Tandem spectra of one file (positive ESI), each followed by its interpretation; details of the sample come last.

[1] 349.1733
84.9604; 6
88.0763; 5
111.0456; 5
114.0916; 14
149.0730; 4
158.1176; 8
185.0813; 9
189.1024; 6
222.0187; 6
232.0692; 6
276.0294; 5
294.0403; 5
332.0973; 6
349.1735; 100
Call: By mass alone: 88.0763 C4H10NO+. Observed at 162 s.

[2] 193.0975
121.0777; 12 "C7H9N2+ (C3H4O2 lost)"
124.0774; 8 "C7H10NO+ (C3H3NO lost)"
132.0444; 10 "C8H6NO+ (C2H7NO lost)"
135.0441; 47 "C8H7O2+ (C2H6N2 lost)"
147.0553; 69 "C8H7N2O+ (C2H6O lost)"
148.0613; 6
149.0729; 29 "C8H9N2O+ (C2H4O lost)"
149.1074; 12 "C9H13N2+ (CO2 lost)"
150.0552; 6 "C8H8NO2+ (C2H5N lost)"
170.9756; 6
175.0502; 89
175.0892; 24 "C10H11N2O+ (H2O lost)"
176.0539; 9
193.0972; 100 "precursor"
Call: Tentative composition C10H13N2O2+. Estimated probability 0.88. Observed at 174 s.

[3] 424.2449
83.0861; 4 "C6H11+"
114.0916; 100 "C6H12NO+"
115.0950; 7
324.1552; 10 "C15H22N3O5+ (C6H12O lost)"
424.2438; 12 "precursor"
Call: Tentative composition C21H34N3O6+. Estimated probability 0.53. Observed at 177 s.

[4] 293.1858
83.0498; 16 "C5H7O+"
83.0862; 39 "C6H11+"
100.1126; 14 "C6H14N+ (C10H11NO3 lost)"
114.0917; 44 "C6H12NO+ (C10H13NO2 lost)"
123.0919; 32 "C7H11N2+ (C9H14O3 lost)"
149.0711; 26 "C8H9N2O+ (C8H16O2 lost)"
149.1093; 31 "C9H13N2+ (C7H12O3 lost)"
158.1198; 22 "C8H16NO2+ (C8H9NO lost)"
175.0869; 28 "C10H11N2O+ (C6H14O2 lost)"
193.0973; 54 "C10H13N2O2+ (C6H12O lost)"
211.1077; 100 "C10H15N2O3+ (C6H10 lost)"
212.1118; 14
275.1754; 19 "C16H23N2O2+ (H2O lost)"
293.1893; 15 "precursor"
Call: Ion C16H25N2O3+, likely [M+H]+ of C16H24N2O3; structure open. Estimated probability 0.85. Observed at 179 s.

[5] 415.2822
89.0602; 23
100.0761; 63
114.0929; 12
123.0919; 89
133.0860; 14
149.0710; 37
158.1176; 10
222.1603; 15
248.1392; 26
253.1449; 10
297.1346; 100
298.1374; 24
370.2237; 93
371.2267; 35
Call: Neutral losses: C2H7N to 370.2237. By mass alone: 89.0602 C4H9O2+. Observed at 180 s.

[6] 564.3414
89.0602; 4 "C4H9O2+"
95.0164; 14 "C2H7O2S+"
103.0758; 100 "C5H11O2+"
104.0791; 5
121.0318; 5 "C4H9O2S+"
135.0473; 4 "C5H11O2S+"
147.0472; 38 "C6H11O2S+"
147.1015; 29 "C7H15O3+"
165.0578; 6 "C6H13O3S+"
191.0734; 21 "C8H15O3S+"
235.0995; 10
Call: Tentative composition C24H54NO11S+. Estimated probability 0.86. Observed at 184 s.

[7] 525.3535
114.0916; 37 "C6H12NO+"
158.1175; 100 "C8H16NO2+"
159.1209; 9
195.1379; 15 "C12H19O2+"
525.3531; 45 "precursor"
Call: Tentative composition C28H49N2O7+. Estimated probability 0.60. Observed at 192 s.

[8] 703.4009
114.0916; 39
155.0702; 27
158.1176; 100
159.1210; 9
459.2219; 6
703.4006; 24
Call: Tentative composition C30H64NaO16+. This ion alone may not settle the call. Much of the strong signal is not assigned to this ion. Observed at 204 s.

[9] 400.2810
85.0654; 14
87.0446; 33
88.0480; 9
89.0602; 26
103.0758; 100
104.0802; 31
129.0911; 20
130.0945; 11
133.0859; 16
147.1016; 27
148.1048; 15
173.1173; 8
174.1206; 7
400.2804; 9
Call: Tentative composition C18H40NO8+. The selected precursor is its M+2 isotope peak. Estimated probability 0.52. Observed at 205 s.

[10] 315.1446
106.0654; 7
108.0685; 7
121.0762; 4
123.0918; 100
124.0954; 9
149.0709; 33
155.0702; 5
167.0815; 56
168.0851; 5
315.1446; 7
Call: Tentative formulas, best first: C16H19N4O3+, score 0.39. Observed at 209 s.

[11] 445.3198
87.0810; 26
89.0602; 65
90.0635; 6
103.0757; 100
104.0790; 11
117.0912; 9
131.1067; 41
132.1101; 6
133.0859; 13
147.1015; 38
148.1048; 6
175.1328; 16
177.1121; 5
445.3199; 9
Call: Ion C20H46NO9+, likely [M+NH4]+ of C20H42O9; structure open. Class: Organooxygen compounds. The selected precursor is its M+1 isotope peak. Estimated probability 0.93. Observed at 217 s.

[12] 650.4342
89.0602; 12 "C4H9O2+"
103.0758; 100 "C5H11O2+"
104.0791; 5
133.0860; 8 "C6H13O3+"
147.1016; 45 "C7H15O3+"
219.0764; 16
Call: Ion C29H64NO14+, likely [M+NH4]+ of C29H60O14; structure open. Class: Organooxygen compounds. Estimated probability 0.84. Observed at 225 s.
Possible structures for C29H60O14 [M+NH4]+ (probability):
  CCOCCOCCOCCOCCOCCOCCOCCOCCOCCOCCOCCOCCOCCOC (0.23)
  none of these (0.77)

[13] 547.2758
83.0861; 10 "C6H11+"
89.0602; 15 "C4H9O2+"
103.0757; 14 "C5H11O2+"
107.0706; 20 "C4H11O3+"
114.0916; 14
149.0710; 100
150.0748; 8
158.1175; 16
193.0610; 12
193.0971; 64
237.0869; 23
255.1337; 46
256.1368; 8
299.1237; 11
Call: Ion C24H44NaO12+, likely [M+Na]+ of C24H44O12; structure open. This ion alone may not settle the call. Estimated probability 0.80. Observed at 236 s.

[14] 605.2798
89.0602; 22 "C4H9O2+"
103.0757; 38 "C5H11O2+"
111.0443; 19 "C6H7O2+"
123.0918; 31
133.0860; 15 "C6H13O3+"
147.1016; 15 "C7H15O3+"
149.0710; 42
155.0703; 100
156.0738; 9
167.0816; 10
173.0809; 42 "C8H13O4+"
207.1128; 12
217.1069; 38 "C10H17O5+"
605.2722; 16
Call: Tentative composition C28H45O14+. This scan alone may not settle the call. Estimated probability 0.72. Observed at 251 s.

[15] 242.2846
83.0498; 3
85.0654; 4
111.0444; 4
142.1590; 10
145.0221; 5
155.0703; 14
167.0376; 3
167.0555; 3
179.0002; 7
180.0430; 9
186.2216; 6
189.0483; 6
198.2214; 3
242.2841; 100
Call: Tentative composition C16H36N+. Observed at 256 s.

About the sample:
Source: Homo sapiens
MS platform: Q Exactive
Preparation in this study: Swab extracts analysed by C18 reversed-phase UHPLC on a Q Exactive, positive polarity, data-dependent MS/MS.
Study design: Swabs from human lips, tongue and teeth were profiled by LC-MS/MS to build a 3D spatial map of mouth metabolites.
Material: mouth swab
Method: C18 RP-UHPLC, Q Exactive, positive mode
Study: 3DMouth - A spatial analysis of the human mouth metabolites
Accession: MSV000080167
